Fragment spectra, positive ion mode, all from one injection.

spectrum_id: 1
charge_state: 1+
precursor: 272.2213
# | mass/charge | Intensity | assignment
1 | 90.054 | 100 | C3H8NO2+
2 | 95.085 | 5 | C7H11+
3 | 109.100 | 4 | 
4 | 183.173 | 3 | 
5 | 85.101 | 3 | 
6 | 71.085 | 2 | 
Assignment: Likely 2-(dodecanoylamino)propanoic acid, CCCCCCCCCCCC(=O)NC(C)C(=O)O or a close isomer (C15H29NO3, [M+H]+). Elutes at 561 s.
Ranked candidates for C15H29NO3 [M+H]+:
2-(dodecanoylamino)propanoic acid, CCCCCCCCCCCC(=O)NC(C)C(=O)O, p=41%
N-Dodecanoyl-N-methylglycine, CCCCCCCCCCCC(=O)N(C)CC(=O)O, p=17%
other, p=42%

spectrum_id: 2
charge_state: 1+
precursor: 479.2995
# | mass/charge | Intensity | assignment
1 | 443.237 | 100 | 
2 | 443.355 | 92 | 
3 | 109.101 | 85 | C8H13+
4 | 193.158 | 63 | C13H21O+
5 | 205.121 | 58 | C13H17O2+
6 | 145.101 | 57 | C11H13+
7 | 107.085 | 48 | C8H11+
8 | 151.111 | 48 | C10H15O+
9 | 442.352 | 45 | 
10 | 123.116 | 39 | C9H15+
Assignment: Composition C27H43O7+; not identified further. A better scan would help confirm this. Elutes at 571 s.

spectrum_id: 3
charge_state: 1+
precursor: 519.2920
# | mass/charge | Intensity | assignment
1 | 519.292 | 100 | precursor
2 | 429.260 | 10 | 
3 | 501.279 | 9 | C27H42NaO7+
4 | 483.430 | 5 | 
5 | 100.075 | 4 | 
6 | 393.185 | 3 | C19H30NaO7+
7 | 135.079 | 2 | C9H11O+
8 | 109.101 | 2 | C8H13+
9 | 133.100 | 2 | C10H13+
10 | 93.069 | 2 | C7H9+
Assignment: Ion formula probably C27H44NaO8+. Elutes at 571 s.

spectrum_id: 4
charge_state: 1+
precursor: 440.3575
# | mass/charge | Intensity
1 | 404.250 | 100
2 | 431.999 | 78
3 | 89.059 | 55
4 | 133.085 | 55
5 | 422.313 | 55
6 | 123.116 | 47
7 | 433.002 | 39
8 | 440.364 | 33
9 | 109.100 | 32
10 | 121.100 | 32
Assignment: Composition C22H50NO7+; not identified further. A better scan would help confirm this. Elutes at 575 s.

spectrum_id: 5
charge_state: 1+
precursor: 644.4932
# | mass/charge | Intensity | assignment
1 | 133.085 | 100 | C6H13O3+
2 | 89.059 | 76 | C4H9O2+
3 | 177.111 | 21 | C8H17O4+
4 | 107.070 | 10 | C4H11O3+
5 | 130.086 | 8 | 
6 | 87.044 | 5 | C4H7O2+
7 | 459.287 | 4 | 
8 | 85.101 | 3 | 
9 | 151.096 | 3 | 
10 | 61.041 | 3 | 
Assignment: Likely formula C32H66O11 ([M+NH4]+, ion C32H70NO11+). Elutes at 593 s.
Ranked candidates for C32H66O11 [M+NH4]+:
CCCCCCCCCCCCOCCOCCOCCOCCOCCOCCOCCOCCOCCOCCO, p=37%
CC(C)CC(C)CC(CC(C)C)OCCOCCOCCOCCOCCOCCOCCOCCOCCOCCO, p=6%
CCCCCCCCCCC(C)OCCOCCOCCOCCOCCOCCOCCOCCOCCOCCO (in silico), p=4%
other, p=53%

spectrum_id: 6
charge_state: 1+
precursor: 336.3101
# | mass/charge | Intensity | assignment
1 | 319.296 | 100 | 
2 | 301.288 | 67 | 
3 | 151.096 | 59 | C6H15O4+
4 | 89.059 | 55 | 
5 | 303.022 | 48 | 
6 | 95.085 | 32 | C7H11+
7 | 109.100 | 29 | C8H13+
8 | 123.116 | 26 | C9H15+
9 | 81.069 | 25 | C6H9+
10 | 83.085 | 25 | C6H11+
Assignment: Ion formula probably C18H42NO4+. Another ion of the same compound would help confirm this. Elutes at 618 s.

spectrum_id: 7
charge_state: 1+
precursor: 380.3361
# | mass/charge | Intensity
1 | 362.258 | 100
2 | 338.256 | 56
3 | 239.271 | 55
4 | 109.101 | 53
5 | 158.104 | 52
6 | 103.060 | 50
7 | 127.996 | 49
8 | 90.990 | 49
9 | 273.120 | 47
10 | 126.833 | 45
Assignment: Ion formula probably C20H46NO5+. A better scan would help confirm this. Elutes at 618 s.

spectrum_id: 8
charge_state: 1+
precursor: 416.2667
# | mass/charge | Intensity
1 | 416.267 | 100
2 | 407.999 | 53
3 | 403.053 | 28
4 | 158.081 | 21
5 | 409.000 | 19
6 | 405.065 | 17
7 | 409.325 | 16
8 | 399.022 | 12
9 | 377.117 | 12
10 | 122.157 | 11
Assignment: Small ions: 158.081 C7H12NO3+. No formula scored well. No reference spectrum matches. Elutes at 624 s.

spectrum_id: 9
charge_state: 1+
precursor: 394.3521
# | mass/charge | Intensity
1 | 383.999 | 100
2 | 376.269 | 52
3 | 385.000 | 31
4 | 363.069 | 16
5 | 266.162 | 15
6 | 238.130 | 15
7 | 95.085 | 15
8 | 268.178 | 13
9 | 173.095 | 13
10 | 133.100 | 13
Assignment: Small ions: 133.100 C10H13+, 95.085 C7H11+. No formula scored well. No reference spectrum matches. Elutes at 633 s.

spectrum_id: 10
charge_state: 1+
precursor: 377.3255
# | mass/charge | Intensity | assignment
1 | 89.059 | 100 | 
2 | 133.085 | 54 | 
3 | 195.122 | 22 | C8H19O5+
4 | 85.101 | 20 | C6H13+
5 | 71.085 | 19 | C5H11+
6 | 107.070 | 19 | C4H11O3+
7 | 151.096 | 12 | C6H15O4+
8 | 57.069 | 9 | C4H9+
9 | 130.085 | 8 | 
10 | 177.112 | 6 | 
Assignment: Tentatively 2-[2-[2-(2-tridecoxyethoxy)ethoxy]ethoxy]ethanol, CCCCCCCCCCCCCOCCOCCOCCOCCO or a related isomer (C21H44O5, [M+H]+). Likely class: Organooxygen compounds. Elutes at 633 s.
Ranked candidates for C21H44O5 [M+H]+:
2-[2-[2-(2-tridecoxyethoxy)ethoxy]ethoxy]ethanol, CCCCCCCCCCCCCOCCOCCOCCOCCO, p=58%
other, p=42%

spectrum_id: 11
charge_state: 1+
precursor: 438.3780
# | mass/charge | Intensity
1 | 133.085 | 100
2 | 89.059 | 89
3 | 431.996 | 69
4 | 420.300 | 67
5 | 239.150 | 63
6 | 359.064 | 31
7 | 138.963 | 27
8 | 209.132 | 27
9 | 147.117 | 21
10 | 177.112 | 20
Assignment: Ion formula probably C23H52NO6+. Elutes at 635 s.

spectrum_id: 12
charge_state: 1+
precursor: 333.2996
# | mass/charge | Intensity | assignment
1 | 89.059 | 100 | 
2 | 85.101 | 68 | C6H13+
3 | 71.085 | 60 | C5H11+
4 | 122.978 | 53 | 
5 | 151.096 | 48 | C6H15O4+
6 | 133.085 | 34 | 
7 | 57.070 | 31 | C4H9+
8 | 133.100 | 20 | C10H13+
9 | 107.070 | 20 | C4H11O3+
10 | 252.114 | 19 | 
Assignment: Tentatively 2-[2-(2-tridecoxyethoxy)ethoxy]ethanol, CCCCCCCCCCCCCOCCOCCOCCO or a related isomer (C19H40O4, [M+H]+). A better scan would help confirm this. Elutes at 636 s.
Ranked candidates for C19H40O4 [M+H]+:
2-[2-(2-tridecoxyethoxy)ethoxy]ethanol, CCCCCCCCCCCCCOCCOCCOCCO, p=55%
other, p=45%

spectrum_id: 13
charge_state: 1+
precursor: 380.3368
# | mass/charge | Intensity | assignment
1 | 89.059 | 100 | 
2 | 133.086 | 83 | 
3 | 195.123 | 64 | C8H19O5+
4 | 109.100 | 31 | C8H13+
5 | 85.101 | 26 | C6H13+
6 | 151.109 | 23 | 
7 | 107.069 | 21 | C4H11O3+
8 | 376.247 | 20 | 
9 | 202.159 | 15 | 
10 | 151.096 | 15 | C6H15O4+
Assignment: Likely 3,6,9,12-Tetraoxatetracosan-1-ol, CCCCCCCCCCCCOCCOCCOCCOCCO or a close isomer (C20H42O5, [M+NH4]+). Likely class: Organooxygen compounds. Elutes at 640 s.
Ranked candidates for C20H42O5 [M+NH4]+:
3,6,9,12-Tetraoxatetracosan-1-ol, CCCCCCCCCCCCOCCOCCOCCOCCO, p=77%
other, p=23%

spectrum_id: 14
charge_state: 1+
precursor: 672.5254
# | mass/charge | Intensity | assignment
1 | 89.059 | 100 | C4H9O2+
2 | 133.085 | 81 | C6H13O3+
3 | 177.111 | 22 | C8H17O4+
4 | 308.258 | 17 | C19H34NO2+
5 | 85.100 | 16 | C6H13+
6 | 71.085 | 15 | C5H11+
7 | 107.070 | 10 | C4H11O3+
8 | 87.043 | 9 | C4H7O2+
9 | 117.090 | 9 | C6H13O2+
10 | 57.070 | 7 | C4H9+
Assignment: Tentatively CCCCCCCCCCCCCCOCCOCCOCCOCCOCCOCCOCCOCCOCCOCCO or a related isomer (C34H70O11, [M+NH4]+). Likely class: Organooxygen compounds. Elutes at 645 s.
Ranked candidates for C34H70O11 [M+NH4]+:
CCCCCCCCCCCCCCOCCOCCOCCOCCOCCOCCOCCOCCOCCOCCO, p=38%
CCCCCCCCOCCOCCOCCOCCOCCOCCOCCOCCOCCOCCOCCCCCC, p=16%
CCCCCCCOCCOCCOCCOCCOCCOCCOCCOCCOCCOCCOCCCCCCC, p=4%
other, p=42%

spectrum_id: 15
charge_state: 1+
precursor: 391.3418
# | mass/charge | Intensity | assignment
1 | 89.059 | 100 | 
2 | 133.085 | 56 | 
3 | 195.122 | 21 | C8H19O5+
4 | 71.085 | 19 | C5H11+
5 | 85.101 | 19 | C6H13+
6 | 107.070 | 15 | C4H11O3+
7 | 151.096 | 12 | C6H15O4+
8 | 57.070 | 10 | C4H9+
9 | 130.086 | 8 | 
10 | 177.112 | 8 | 
Assignment: Tentatively 2-[2-[2-(2-tetradecoxyethoxy)ethoxy]ethoxy]ethanol, CCCCCCCCCCCCCCOCCOCCOCCOCCO or a related isomer (C22H46O5, [M+H]+). Elutes at 650 s.
Ranked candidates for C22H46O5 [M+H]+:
2-[2-[2-(2-tetradecoxyethoxy)ethoxy]ethoxy]ethanol, CCCCCCCCCCCCCCOCCOCCOCCOCCO, p=64%
other, p=36%

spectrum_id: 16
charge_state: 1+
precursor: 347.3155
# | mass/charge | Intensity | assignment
1 | 89.059 | 100 | 
2 | 151.096 | 39 | C6H15O4+
3 | 133.085 | 26 | 
4 | 85.101 | 20 | C6H13+
5 | 71.085 | 20 | C5H11+
6 | 107.070 | 15 | C4H11O3+
7 | 57.070 | 11 | C4H9+
8 | 130.086 | 8 | 
9 | 333.029 | 5 | 
10 | 97.101 | 3 | 
Assignment: Likely 2-[2-(2-tetradecoxyethoxy)ethoxy]ethanol, CCCCCCCCCCCCCCOCCOCCOCCO or a close isomer (C20H42O4, [M+H]+). Elutes at 650 s.
Ranked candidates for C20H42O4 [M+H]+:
2-[2-(2-tetradecoxyethoxy)ethoxy]ethanol, CCCCCCCCCCCCCCOCCOCCOCCO, p=71%
other, p=29%

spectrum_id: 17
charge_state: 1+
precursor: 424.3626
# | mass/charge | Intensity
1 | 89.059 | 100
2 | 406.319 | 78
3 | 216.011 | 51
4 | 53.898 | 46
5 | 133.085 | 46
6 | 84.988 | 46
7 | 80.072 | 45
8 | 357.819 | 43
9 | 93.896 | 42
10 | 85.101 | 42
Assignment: Tentatively Laureth-5, CCCCCCCCCCCCOCCOCCOCCOCCOCCO or a related isomer (C22H46O6, [M+NH4]+). Elutes at 657 s.

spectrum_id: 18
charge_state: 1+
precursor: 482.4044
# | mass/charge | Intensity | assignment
1 | 89.059 | 100 | 
2 | 133.085 | 95 | 
3 | 177.112 | 31 | 
4 | 283.174 | 26 | C12H27O7+
5 | 85.101 | 17 | C6H13+
6 | 71.085 | 16 | C5H11+
7 | 107.070 | 12 | C4H11O3+
8 | 239.148 | 10 | C10H23O6+
9 | 130.086 | 8 | 
10 | 451.363 | 7 | C24H51O7+
Assignment: Likely formula C25H52O7 ([M+NH4]+, ion C25H56NO7+). Elutes at 671 s.
Ranked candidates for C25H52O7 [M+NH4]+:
CCCCCCCCCCCCCOCCOCCOCCOCCOCCOCCO, p=15%
CCCCCCCCCCCC(C)OCCOCCOCCOCCOCCOCCO (in silico), p=8%
other, p=77%

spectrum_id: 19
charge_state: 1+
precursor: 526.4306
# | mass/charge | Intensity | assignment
1 | 89.059 | 100 | 
2 | 133.085 | 97 | 
3 | 177.112 | 30 | 
4 | 85.101 | 19 | C6H13+
5 | 71.085 | 18 | C5H11+
6 | 107.070 | 12 | C4H11O3+
7 | 327.201 | 12 | C14H31O8+
8 | 57.069 | 9 | C4H9+
9 | 130.086 | 9 | 
10 | 117.091 | 6 | C6H13O2+
Assignment: Tentatively CCCCCCCCCCCCCOCCOCCOCCOCCOCCOCCOCCO or a related isomer (C27H56O8, [M+NH4]+). Likely class: Organooxygen compounds. Elutes at 675 s.
Ranked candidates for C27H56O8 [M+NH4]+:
CCCCCCCCCCCCCOCCOCCOCCOCCOCCOCCOCCO, p=39%
CC(C)CCCCCCCCCCOCCOCCOCCOCCOCCOCCOCCO, p=4%
other, p=57%

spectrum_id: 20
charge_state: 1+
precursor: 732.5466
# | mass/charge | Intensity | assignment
1 | 89.059 | 100 | C4H9O2+
2 | 133.085 | 72 | C6H13O3+
3 | 177.111 | 20 | C8H17O4+
4 | 71.085 | 16 | C5H11+
5 | 85.101 | 15 | C6H13+
6 | 87.044 | 11 | C4H7O2+
7 | 117.090 | 11 | C6H13O2+
8 | 57.069 | 10 | C4H9+
9 | 107.070 | 8 | C4H11O3+
10 | 130.086 | 7 | 
Assignment: Tentatively CCCCCCCCCCCCOCCOCCOCCOCCOCCOCCOCCOCCOCCOCCOCCOCCO or a related isomer (C36H74O13, [M+NH4]+). Likely class: Organooxygen compounds. Elutes at 685 s.
Ranked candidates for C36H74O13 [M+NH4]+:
CCCCCCCCCCCCOCCOCCOCCOCCOCCOCCOCCOCCOCCOCCOCCOCCO, p=41%
other, p=59%

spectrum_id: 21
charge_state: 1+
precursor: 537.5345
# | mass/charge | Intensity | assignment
1 | 282.278 | 100 | C18H36NO+
2 | 299.305 | 24 | C18H39N2O+
3 | 281.294 | 20 | C18H37N2+
Assignment: Likely N-[2-(hexadecanoylamino)ethyl]hexadecanamide, CCCCCCCCCCCCCCCC(=O)NCCNC(=O)CCCCCCCCCCCCCCC or a close isomer (C34H68N2O2, [M+H]+). Likely class: Fatty Acyls. Elutes at 704 s.
Ranked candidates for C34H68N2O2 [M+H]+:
N-[2-(hexadecanoylamino)ethyl]hexadecanamide, CCCCCCCCCCCCCCCC(=O)NCCNC(=O)CCCCCCCCCCCCCCC, p=73%
2-hexyl-N-[2-(2-hexyldecanoylamino)ethyl]decanamide, CCCCCCCCC(CCCCCC)C(=O)NCCNC(=O)C(CCCCCC)CCCCCCCC, p=4%
other, p=23%

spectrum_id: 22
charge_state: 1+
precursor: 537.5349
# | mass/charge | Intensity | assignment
1 | 282.278 | 100 | C18H36NO+
2 | 299.305 | 34 | C18H39N2O+
3 | 281.294 | 25 | C18H37N2+
Assignment: Likely N-[2-(hexadecanoylamino)ethyl]hexadecanamide, CCCCCCCCCCCCCCCC(=O)NCCNC(=O)CCCCCCCCCCCCCCC or a close isomer (C34H68N2O2, [M+H]+). Elutes at 716 s.
Ranked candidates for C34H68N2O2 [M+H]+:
N-[2-(hexadecanoylamino)ethyl]hexadecanamide, CCCCCCCCCCCCCCCC(=O)NCCNC(=O)CCCCCCCCCCCCCCC, p=73%
2-hexyl-N-[2-(2-hexyldecanoylamino)ethyl]decanamide, CCCCCCCCC(CCCCCC)C(=O)NCCNC(=O)C(CCCCCC)CCCCCCCC, p=4%
other, p=23%

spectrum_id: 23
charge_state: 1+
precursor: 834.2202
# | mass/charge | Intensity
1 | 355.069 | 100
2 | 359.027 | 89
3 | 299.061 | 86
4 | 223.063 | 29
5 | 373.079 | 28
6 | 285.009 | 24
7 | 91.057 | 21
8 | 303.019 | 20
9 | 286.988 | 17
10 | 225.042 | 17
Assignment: Likely siloxane background ion. Elutes at 720 s.

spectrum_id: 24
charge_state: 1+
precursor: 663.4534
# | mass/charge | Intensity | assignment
1 | 495.264 | 100 | C30H40O4P+
2 | 551.326 | 41 | C34H48O4P+
3 | 439.202 | 16 | C26H32O4P+
4 | 607.385 | 6 | C38H56O4P+
5 | 55.029 | 4 | 
Assignment: Likely Tris(2,4-di-tert-butylphenyl)phosphate, CC(C)(C)c1ccc(OP(=O)(Oc2ccc(C(C)(C)C)cc2C(C)(C)C)Oc2ccc(C(C)(C)C)cc2C(C)(C)C)c(C(C)(C)C)c1 (C42H63O4P, [M+H]+). Elutes at 722 s.
Ranked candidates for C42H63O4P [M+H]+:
Tris(2,4-di-tert-butylphenyl)phosphate, CC(C)(C)c1ccc(OP(=O)(Oc2ccc(C(C)(C)C)cc2C(C)(C)C)Oc2ccc(C(C)(C)C)cc2C(C)(C)C)c(C(C)(C)C)c1, p=80%
tris(3,5-ditert-butylphenyl) phosphate, CC(C)(C)c1cc(OP(=O)(Oc2cc(C(C)(C)C)cc(C(C)(C)C)c2)Oc2cc(C(C)(C)C)cc(C(C)(C)C)c2)cc(C(C)(C)C)c1, p=4%
other, p=16%

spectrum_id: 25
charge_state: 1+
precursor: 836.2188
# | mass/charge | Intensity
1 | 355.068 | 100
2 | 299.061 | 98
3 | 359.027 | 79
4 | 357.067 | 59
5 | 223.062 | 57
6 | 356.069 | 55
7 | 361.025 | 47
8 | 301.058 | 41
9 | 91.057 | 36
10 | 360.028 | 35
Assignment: Likely siloxane background ion. Elutes at 724 s.

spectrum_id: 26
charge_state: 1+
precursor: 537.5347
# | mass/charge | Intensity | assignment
1 | 282.278 | 100 | C18H36NO+
2 | 299.305 | 33 | C18H39N2O+
3 | 281.294 | 26 | C18H37N2+
Assignment: Likely N-[2-(hexadecanoylamino)ethyl]hexadecanamide, CCCCCCCCCCCCCCCC(=O)NCCNC(=O)CCCCCCCCCCCCCCC or a close isomer (C34H68N2O2, [M+H]+). Elutes at 730 s.
Ranked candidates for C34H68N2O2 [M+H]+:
N-[2-(hexadecanoylamino)ethyl]hexadecanamide, CCCCCCCCCCCCCCCC(=O)NCCNC(=O)CCCCCCCCCCCCCCC, p=73%
2-hexyl-N-[2-(2-hexyldecanoylamino)ethyl]decanamide, CCCCCCCCC(CCCCCC)C(=O)NCCNC(=O)C(CCCCCC)CCCCCCCC, p=4%
other, p=23%

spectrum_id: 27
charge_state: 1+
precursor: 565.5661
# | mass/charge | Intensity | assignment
1 | 282.278 | 100 | C18H36NO+
2 | 310.309 | 96 | C20H40NO+
3 | 327.336 | 26 | C20H43N2O+
4 | 309.325 | 21 | C20H41N2+
5 | 299.304 | 21 | C18H39N2O+
6 | 281.294 | 20 | C18H37N2+
Assignment: Likely N-[2-(hexadecanoylamino)ethyl]octadecanamide, CCCCCCCCCCCCCCCCCC(=O)NCCNC(=O)CCCCCCCCCCCCCCC or a close isomer (C36H72N2O2, [M+H]+). Likely class: Fatty Acyls. Elutes at 732 s.
Ranked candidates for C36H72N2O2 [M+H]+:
N-[2-(hexadecanoylamino)ethyl]octadecanamide, CCCCCCCCCCCCCCCCCC(=O)NCCNC(=O)CCCCCCCCCCCCCCC, p=73%
other, p=27%

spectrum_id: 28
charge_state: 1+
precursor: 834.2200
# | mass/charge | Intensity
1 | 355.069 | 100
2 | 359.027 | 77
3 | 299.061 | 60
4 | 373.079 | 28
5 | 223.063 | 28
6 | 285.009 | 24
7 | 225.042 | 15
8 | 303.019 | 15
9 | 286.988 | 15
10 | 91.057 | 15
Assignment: Likely siloxane background ion. Elutes at 733 s.

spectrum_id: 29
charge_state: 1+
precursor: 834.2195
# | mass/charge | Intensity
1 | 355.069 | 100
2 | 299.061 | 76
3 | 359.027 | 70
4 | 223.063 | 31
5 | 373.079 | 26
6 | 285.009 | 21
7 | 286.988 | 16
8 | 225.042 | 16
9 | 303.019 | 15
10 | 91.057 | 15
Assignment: Likely siloxane background ion. Elutes at 735 s.

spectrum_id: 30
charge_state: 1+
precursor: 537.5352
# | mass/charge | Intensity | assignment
1 | 282.278 | 100 | C18H36NO+
2 | 299.305 | 31 | C18H39N2O+
3 | 281.294 | 24 | C18H37N2+
Assignment: Likely N-[2-(hexadecanoylamino)ethyl]hexadecanamide, CCCCCCCCCCCCCCCC(=O)NCCNC(=O)CCCCCCCCCCCCCCC or a close isomer (C34H68N2O2, [M+H]+). Elutes at 743 s.
Ranked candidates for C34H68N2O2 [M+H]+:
N-[2-(hexadecanoylamino)ethyl]hexadecanamide, CCCCCCCCCCCCCCCC(=O)NCCNC(=O)CCCCCCCCCCCCCCC, p=73%
2-hexyl-N-[2-(2-hexyldecanoylamino)ethyl]decanamide, CCCCCCCCC(CCCCCC)C(=O)NCCNC(=O)C(CCCCCC)CCCCCCCC, p=4%
other, p=23%

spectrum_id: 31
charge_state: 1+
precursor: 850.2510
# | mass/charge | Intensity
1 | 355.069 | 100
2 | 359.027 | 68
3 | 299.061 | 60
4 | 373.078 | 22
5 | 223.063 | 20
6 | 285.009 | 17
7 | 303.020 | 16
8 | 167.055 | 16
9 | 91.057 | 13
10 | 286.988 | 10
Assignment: Likely siloxane background ion. Elutes at 766 s.

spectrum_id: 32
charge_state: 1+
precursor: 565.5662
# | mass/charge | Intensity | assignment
1 | 310.309 | 100 | C20H40NO+
2 | 282.278 | 98 | C18H36NO+
3 | 299.305 | 25 | C18H39N2O+
4 | 327.336 | 23 | C20H43N2O+
5 | 281.294 | 22 | C18H37N2+
6 | 309.325 | 22 | C20H41N2+
7 | 497.286 | 3 | 
Assignment: Likely N-[2-(hexadecanoylamino)ethyl]octadecanamide, CCCCCCCCCCCCCCCCCC(=O)NCCNC(=O)CCCCCCCCCCCCCCC or a close isomer (C36H72N2O2, [M+H]+). Elutes at 767 s.
Ranked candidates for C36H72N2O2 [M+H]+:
N-[2-(hexadecanoylamino)ethyl]octadecanamide, CCCCCCCCCCCCCCCCCC(=O)NCCNC(=O)CCCCCCCCCCCCCCC, p=73%
other, p=27%

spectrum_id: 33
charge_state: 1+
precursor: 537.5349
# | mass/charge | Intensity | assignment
1 | 282.278 | 100 | C18H36NO+
2 | 299.304 | 34 | C18H39N2O+
3 | 281.294 | 25 | C18H37N2+
4 | 282.239 | 3 | 
Assignment: Likely N-[2-(hexadecanoylamino)ethyl]hexadecanamide, CCCCCCCCCCCCCCCC(=O)NCCNC(=O)CCCCCCCCCCCCCCC or a close isomer (C34H68N2O2, [M+H]+). Likely class: Fatty Acyls. Elutes at 768 s.
Ranked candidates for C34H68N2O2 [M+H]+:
N-[2-(hexadecanoylamino)ethyl]hexadecanamide, CCCCCCCCCCCCCCCC(=O)NCCNC(=O)CCCCCCCCCCCCCCC, p=73%
2-hexyl-N-[2-(2-hexyldecanoylamino)ethyl]decanamide, CCCCCCCCC(CCCCCC)C(=O)NCCNC(=O)C(CCCCCC)CCCCCCCC, p=4%
other, p=23%

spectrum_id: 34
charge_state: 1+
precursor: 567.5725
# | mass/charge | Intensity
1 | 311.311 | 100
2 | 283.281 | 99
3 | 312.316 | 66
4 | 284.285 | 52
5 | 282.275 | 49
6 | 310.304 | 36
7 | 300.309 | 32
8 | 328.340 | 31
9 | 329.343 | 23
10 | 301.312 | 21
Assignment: Composition C36H73N2O2+; not identified further. What was isolated is the M+2 isotope of that ion. Elutes at 773 s.

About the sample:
Source given for the study: environmental samples
Acquired on: LTQ Orbitrap Elite
Preparation in this study: Seawater dissolved organic matter extracted by PPL solid-phase extraction; DDA LC-MS/MS in positive mode on an LTQ Orbitrap Elite.
Extract: PPL solid-phase extraction
Setting: coastal pier, diel sampling
Method: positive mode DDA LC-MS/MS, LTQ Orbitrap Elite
Material: seawater dissolved organic matter
Study: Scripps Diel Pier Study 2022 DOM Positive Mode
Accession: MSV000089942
